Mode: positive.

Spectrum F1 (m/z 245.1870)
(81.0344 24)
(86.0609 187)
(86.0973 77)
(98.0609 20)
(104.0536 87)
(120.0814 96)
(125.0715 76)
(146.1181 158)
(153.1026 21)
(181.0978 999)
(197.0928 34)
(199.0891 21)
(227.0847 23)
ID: Ion formula probably C12H25N2O3+. This spectrum alone may not be enough to confirm it. Some main peaks are unassigned, so the spectrum may be mixed. Retention time: 182 s.

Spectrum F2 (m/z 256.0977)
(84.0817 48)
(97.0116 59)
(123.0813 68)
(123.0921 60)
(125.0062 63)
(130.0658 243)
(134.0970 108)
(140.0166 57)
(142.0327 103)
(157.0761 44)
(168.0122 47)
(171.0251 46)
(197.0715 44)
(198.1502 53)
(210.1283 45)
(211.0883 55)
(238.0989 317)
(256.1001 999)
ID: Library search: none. No formula scored well. Small ions: 134.0970 C9H12N+, 130.0658 C9H8N+, 123.0921 C7H11N2+, 123.0813 C8H11O+, 84.0817 C5H10N+. Retention time: 183 s.

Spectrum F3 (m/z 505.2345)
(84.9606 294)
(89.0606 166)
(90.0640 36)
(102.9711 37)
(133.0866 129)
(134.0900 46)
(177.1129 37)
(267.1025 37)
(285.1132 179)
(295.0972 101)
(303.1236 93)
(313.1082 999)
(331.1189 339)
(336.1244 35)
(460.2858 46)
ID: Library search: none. Formula candidates: C29H33N2O6+, score 0.13. Small ions: 133.0866 C6H13O3+, 89.0606 C4H9O2+. Retention time: 177 s.

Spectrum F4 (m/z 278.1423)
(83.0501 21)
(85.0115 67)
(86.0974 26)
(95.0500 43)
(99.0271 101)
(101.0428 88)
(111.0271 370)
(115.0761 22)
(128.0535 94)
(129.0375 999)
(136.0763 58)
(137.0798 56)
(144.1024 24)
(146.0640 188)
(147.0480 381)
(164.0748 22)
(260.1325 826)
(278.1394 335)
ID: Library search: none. Formula candidates: C12H24NO4S+, score 0.84. The first would be C12H23NO4S as [M+H]+. Assuming C12H24NO4S+: fragment formulas: 260.1325 C12H22NO3S+, 147.0480 C6H11O2S+, 146.0640 C6H12NOS+, 136.0763 C8H10NO+, 129.0375 C6H9OS+, 128.0535 C6H10NS+, 111.0271 C6H7S+, 101.0428 C5H9S+, 99.0271 C5H7S+, 95.0500 C6H7O+, 85.0115 C4H5S+. Neutral losses: H2O to 260.1325. Retention time: 172 s.

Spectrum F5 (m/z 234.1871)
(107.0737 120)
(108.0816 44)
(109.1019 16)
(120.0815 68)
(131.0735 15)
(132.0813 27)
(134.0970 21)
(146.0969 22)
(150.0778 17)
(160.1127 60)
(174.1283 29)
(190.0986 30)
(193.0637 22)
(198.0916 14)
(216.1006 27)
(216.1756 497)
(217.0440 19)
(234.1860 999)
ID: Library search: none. Formula candidates: C15H24NO+, score 0.87. The first would be C15H23NO as [M+H]+. Assuming C15H24NO+: peaks explained: 216.1756 C15H22N+, 174.1283 C12H16N+, 160.1127 C11H14N+, 146.0969 C10H12N+, 134.0970 C9H12N+, 132.0813 C9H10N+, 120.0815 C8H10N+, 108.0816 C7H10N+. Neutral losses: H2O to 216.1756. Retention time: 187 s.

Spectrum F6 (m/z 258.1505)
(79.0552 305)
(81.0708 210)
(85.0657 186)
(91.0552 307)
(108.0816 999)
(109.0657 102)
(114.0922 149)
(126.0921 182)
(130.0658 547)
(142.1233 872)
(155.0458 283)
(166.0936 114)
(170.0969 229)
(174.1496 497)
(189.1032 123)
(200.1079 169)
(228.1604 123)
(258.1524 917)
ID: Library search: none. Formula candidates: C16H20NO2+, score 0.65. Assuming C16H20NO2+: assigned ions: 200.1079 C13H14NO+, 170.0969 C12H12N+, 142.1233 C8H16NO+, 130.0658 C9H8N+, 126.0921 C7H12NO+, 114.0922 C6H12NO+, 109.0657 C7H9O+, 108.0816 C7H10N+, 91.0552 C7H7+, 85.0657 C5H9O+, 81.0708 C6H9+, 79.0552 C6H7+. Retention time: 173 s.

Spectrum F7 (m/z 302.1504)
(113.1080 76) <C6H13N2+>
(130.0657 206) <C9H8N+>
(134.0606 114) <C8H8NO+>
(136.0762 75) <C8H10NO+>
(141.1027 190) <C7H13N2O+>
(146.0606 192) <C9H8NO+>
(157.0769 328) <C10H9N2+>
(157.0975 341) <C7H13N2O2+>
(158.0606 218) <C10H8NO+>
(169.0978 159) <C8H13N2O2+>
(175.0873 419) <C10H11N2O+>
(185.0716 86) <C11H9N2O+>
(229.1343 238) <C14H17N2O+>
(256.1453 383) <C15H18N3O+>
(261.1243 97) <C14H17N2O3+>
(284.1122 77)
(284.1402 999) <C16H18N3O2+>
(302.1508 307) <C16H20N3O3+ (precursor)>
ID: Tentatively CC(C)C1NC(=O)C2CC3(O)c4ccccc4NC3N2C1=O or a related isomer (C16H19N3O3, [M+H]+). Retention time: 183 s.
Ranked candidates for C16H19N3O3 [M+H]+: CC(C)C1NC(=O)C2CC3(O)c4ccccc4NC3N2C1=O: 59%; something else: 41%

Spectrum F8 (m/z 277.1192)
(86.0609 999) <C4H8NO+>
(86.0972 51) <C5H12N+>
(91.0550 32)
(107.0499 39)
(119.0498 37)
(120.0814 113) <C8H10N+>
(121.0654 194) <C8H9O+>
(130.0868 271) <C6H12NO2+>
(136.0762 408) <C8H10NO+>
(147.0446 67) <C9H7O2+>
(164.0712 250) <C9H10NO2+>
(199.0874 22)
(203.0822 29)
(204.1391 32)
(232.0977 32)
(249.1251 27)
(249.1616 28)
(259.0884 22)
ID: Tentatively cyclo(3-Hydroxy-Pro-Tyr), O=C1NC(Cc2ccc(O)cc2)C(=O)N2CC(O)CC12 or a related isomer (C14H16N2O4, [M+H]+). Class: Carboxylic acids and derivatives. Retention time: 186 s.
Ranked candidates for C14H16N2O4 [M+H]+: cyclo(3-Hydroxy-Pro-Tyr), O=C1NC(Cc2ccc(O)cc2)C(=O)N2CC(O)CC12: 64%; something else: 36%

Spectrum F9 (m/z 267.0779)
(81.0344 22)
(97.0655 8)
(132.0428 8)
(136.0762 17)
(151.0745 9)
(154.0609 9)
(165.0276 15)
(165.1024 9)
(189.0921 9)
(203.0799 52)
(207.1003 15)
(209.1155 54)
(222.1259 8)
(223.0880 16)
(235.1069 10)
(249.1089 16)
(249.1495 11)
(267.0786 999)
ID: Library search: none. No formula scored well. Neutral losses: CO2 to 223.0880. Small ions: 97.0655 C6H9O+, 81.0344 C5H5O+. Retention time: 182 s.

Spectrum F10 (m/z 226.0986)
(83.0613 593) <C4H7N2+>
(84.0816 24)
(86.0973 20)
(91.0551 26)
(95.0500 24)
(105.0706 15)
(109.0768 41)
(118.0658 49) <C8H8N+>
(125.0353 54)
(127.0509 655)
(144.0450 445) <C9H6NO+>
(163.0737 16)
(164.0763 33)
(167.0685 113)
(185.1293 39)
(208.1330 18)
(209.0928 116)
(226.0980 999) <C13H12N3O+ (precursor)>
ID: C13H12N3O+; most likely C13H11N3O as [M+H]+. No structure assigned. Class: Indoles and derivatives. Retention time: 180 s.
Ranked candidates for C13H11N3O [M+H]+: 1H-indol-3-yl-(1-methylimidazol-2-yl)methanone, Cn1ccnc1C(=O)c1c[nH]c2ccccc12: 15%; Cc1c[nH]c(C(=O)c2c[nH]c3ccccc23)n1 (in silico): 3%; something else: 82%

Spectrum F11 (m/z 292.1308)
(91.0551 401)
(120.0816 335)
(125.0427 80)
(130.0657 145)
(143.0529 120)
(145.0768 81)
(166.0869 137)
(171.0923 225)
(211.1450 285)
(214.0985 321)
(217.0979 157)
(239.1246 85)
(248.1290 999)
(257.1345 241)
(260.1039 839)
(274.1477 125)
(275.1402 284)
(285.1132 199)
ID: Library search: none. Formula candidates: C14H18N3O4+, score 0.12. Neutral losses: CH4O to 260.1039, C2H5NO2 to 217.0979. Small ions: 171.0923 C11H11N2+, 145.0768 C9H9N2+, 130.0657 C9H8N+, 120.0816 C8H10N+, 91.0551 C7H7+. Retention time: 182 s.

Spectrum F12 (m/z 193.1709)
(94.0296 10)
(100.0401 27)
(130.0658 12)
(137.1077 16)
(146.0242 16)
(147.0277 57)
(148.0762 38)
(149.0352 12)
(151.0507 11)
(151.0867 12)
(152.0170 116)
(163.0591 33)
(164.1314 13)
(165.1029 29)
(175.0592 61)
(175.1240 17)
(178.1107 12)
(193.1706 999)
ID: Ion formula probably C12H21N2+. This spectrum alone may not be enough to confirm it. Retention time: 181 s.

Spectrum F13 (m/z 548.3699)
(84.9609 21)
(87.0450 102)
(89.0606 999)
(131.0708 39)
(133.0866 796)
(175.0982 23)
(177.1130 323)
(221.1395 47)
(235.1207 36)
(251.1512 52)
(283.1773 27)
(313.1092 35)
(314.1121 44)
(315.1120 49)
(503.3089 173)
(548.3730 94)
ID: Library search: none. No formula scored well. Small ions: 133.0866 C6H13O3+, 89.0606 C4H9O2+, 87.0450 C4H7O2+. Retention time: 186 s.

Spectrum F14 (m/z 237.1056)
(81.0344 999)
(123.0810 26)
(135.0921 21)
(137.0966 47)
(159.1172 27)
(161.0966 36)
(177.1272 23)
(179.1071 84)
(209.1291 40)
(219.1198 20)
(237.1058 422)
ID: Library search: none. Formula candidates: C12H17N2OS+, score 0.15. Small ions: 81.0344 C5H5O+. Retention time: 188 s.

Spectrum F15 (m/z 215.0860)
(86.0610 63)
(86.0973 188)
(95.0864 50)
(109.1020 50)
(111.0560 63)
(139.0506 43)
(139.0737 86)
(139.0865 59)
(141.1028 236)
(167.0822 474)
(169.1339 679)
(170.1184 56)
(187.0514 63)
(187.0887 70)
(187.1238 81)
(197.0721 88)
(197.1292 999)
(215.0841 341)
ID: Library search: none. No formula scored well. Neutral losses: CH4S to 167.0822. Small ions: 167.0822 C8H11N2O2+, 141.1028 C7H13N2O+, 111.0560 C5H7N2O+, 109.1020 C8H13+, 86.0973 C5H12N+, 86.0610 C4H8NO+. Retention time: 187 s.

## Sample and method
Organisms in the study include: Epicoccum, Bacillus
Acquired on: Q Exactive
Preparation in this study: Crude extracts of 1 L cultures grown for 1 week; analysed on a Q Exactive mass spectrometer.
Time: 1 week
Material: crude extract of culture
Dataset: Florida Citrus Strains crude extracts - 02212020
